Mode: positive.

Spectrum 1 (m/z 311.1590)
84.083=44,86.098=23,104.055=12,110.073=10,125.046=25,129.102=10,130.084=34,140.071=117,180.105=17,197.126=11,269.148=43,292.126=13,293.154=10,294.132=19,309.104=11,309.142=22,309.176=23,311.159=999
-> Best ion formula, uncertain: C15H23N2O5+. This scan alone may not settle the call. (p = 0.66). Retention time: 2.1 min.
Fragment ions: 311.159 = C15H23N2O5+ (precursor); 294.132 = C15H20NO5+ (loss of NH3); 269.148 = C13H21N2O4+ (loss of C2H2O); 197.126 = C10H17N2O2+ (loss of C5H6O3); 140.071 = C7H10NO2+ (loss of C8H13NO3); 130.084 = C6H12NO2+ (loss of C9H11NO3); 129.102 = C6H13N2O+ (loss of C9H10O4)

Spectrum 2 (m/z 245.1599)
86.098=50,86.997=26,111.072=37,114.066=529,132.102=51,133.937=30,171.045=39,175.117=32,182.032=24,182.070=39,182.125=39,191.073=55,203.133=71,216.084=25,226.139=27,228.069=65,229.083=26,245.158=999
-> Best ion formula, uncertain: C10H21N4O3+. (p = 0.57). Retention time: 2.1 min.
Fragment ions: 245.158 = C10H21N4O3+ (precursor); 175.117 = C6H15N4O2+ (loss of C4H6O); 132.102 = C6H14NO2+ (loss of C4H7N3O); 114.066 = C4H8N3O+ (loss of C6H13NO2)

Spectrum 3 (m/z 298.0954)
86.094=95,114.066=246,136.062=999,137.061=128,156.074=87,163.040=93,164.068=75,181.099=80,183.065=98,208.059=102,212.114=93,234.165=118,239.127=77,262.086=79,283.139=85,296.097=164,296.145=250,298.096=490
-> Tentatively 5'-methylthioadenosine, CSCC1OC(n2cnc3c(N)ncnc32)C(O)C1O (C11H15N5O3S, [M+H]+). This scan alone may not settle the call. (p = 0.52). Retention time: 2.1 min.
Fragment ions: 298.096 = C11H16N5O3S+ (precursor); 212.114 = C8H14N5O2+ (loss of C3H2OS); 208.059 = C11H6N5+ (loss of H10O3S); 183.065 = C10H7N4+ (loss of CH9NO3S); 163.040 = C6H11O3S+ (loss of C5H5N5); 136.062 = C5H6N5+ (loss of C6H10O3S); 114.066 = C4H8N3O+ (loss of C7H8N2O2S); 86.094 = C5H12N+
Candidates for C11H15N5O3S [M+H]+, with the chance of each: 5'-methylthioadenosine, CSCC1OC(n2cnc3c(N)ncnc32)C(O)C1O 0.52; CSC1C(O)C(CO)OC1n1cnc2c(N)ncnc21 0.11; CC1(n2cnc3c(N)ncnc32)OC(CO)C(O)C1S 0.06; CC(O)C1OC(n2cnc3c(N)ncnc32)C(S)C1O 0.03; something else 0.28

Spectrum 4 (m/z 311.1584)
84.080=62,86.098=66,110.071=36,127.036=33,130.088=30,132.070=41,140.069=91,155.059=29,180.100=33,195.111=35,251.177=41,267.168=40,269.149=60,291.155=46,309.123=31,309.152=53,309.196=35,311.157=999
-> Best ion formula, uncertain: C15H23N2O5+. This scan alone may not settle the call. Retention time: 2.1 min.

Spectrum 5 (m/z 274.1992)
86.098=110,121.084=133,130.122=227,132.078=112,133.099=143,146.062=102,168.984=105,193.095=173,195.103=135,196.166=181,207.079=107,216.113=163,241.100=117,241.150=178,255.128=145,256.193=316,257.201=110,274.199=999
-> Best ion formula, uncertain: C14H28NO4+. This scan alone may not settle the call. Retention time: 2.1 min.

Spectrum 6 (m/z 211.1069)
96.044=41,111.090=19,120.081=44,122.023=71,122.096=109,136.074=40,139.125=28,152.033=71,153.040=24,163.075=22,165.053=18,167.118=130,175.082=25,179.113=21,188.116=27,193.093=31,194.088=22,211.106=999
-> Best ion formula, uncertain: C10H15N2O3+. (p = 0.62). Retention time: 2.1 min.
Fragment ions: 211.106 = C10H15N2O3+ (precursor); 167.118 = C9H15N2O+ (loss of CO2); 165.053 = C9H9O3+ (loss of CH6N2); 152.033 = C7H6NO3+ (loss of C3H9N); 136.074 = C8H10NO+ (loss of C2H5NO2); 122.096 = C8H12N+ (loss of C2H3NO3); 122.023 = C6H4NO2+ (loss of C4H11NO); 120.081 = C8H10N+ (loss of C2H5NO3); 111.090 = C6H11N2+ (loss of C4H4O3); 96.044 = C5H6NO+ (loss of C5H9NO2)
Candidates for C10H14N2O3 [M+H]+, with the chance of each: 11-oxo-1,10-diazaspiro[4.6]undec-7-ene-1-carboxylic acid, O=C(O)N1CCCC12CC=CCNC2=O 0.14; something else 0.86

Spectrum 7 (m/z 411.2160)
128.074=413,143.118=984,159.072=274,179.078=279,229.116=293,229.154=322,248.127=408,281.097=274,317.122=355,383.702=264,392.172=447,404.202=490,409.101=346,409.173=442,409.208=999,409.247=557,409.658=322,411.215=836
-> No formula scored well. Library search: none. Retention time: 2.1 min.

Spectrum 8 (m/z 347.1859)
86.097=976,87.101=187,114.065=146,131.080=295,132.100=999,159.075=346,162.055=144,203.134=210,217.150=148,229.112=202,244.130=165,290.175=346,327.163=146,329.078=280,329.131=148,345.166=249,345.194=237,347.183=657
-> Fragments with one fitting formula: 86.097 C5H12N+. No formula scored well. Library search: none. Retention time: 2.1 min.

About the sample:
Species: Mus musculus
Instrument: maXis
Study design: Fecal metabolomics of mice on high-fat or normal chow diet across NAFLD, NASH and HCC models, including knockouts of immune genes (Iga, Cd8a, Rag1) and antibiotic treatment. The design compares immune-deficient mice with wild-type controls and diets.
Time: 2 months
Strain: C57Bl/6
Material: feces
Antibiotics: none
Method: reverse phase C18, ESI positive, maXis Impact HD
Extract: ethanol-water (9:1)
Treatment: normal chow diet
Study: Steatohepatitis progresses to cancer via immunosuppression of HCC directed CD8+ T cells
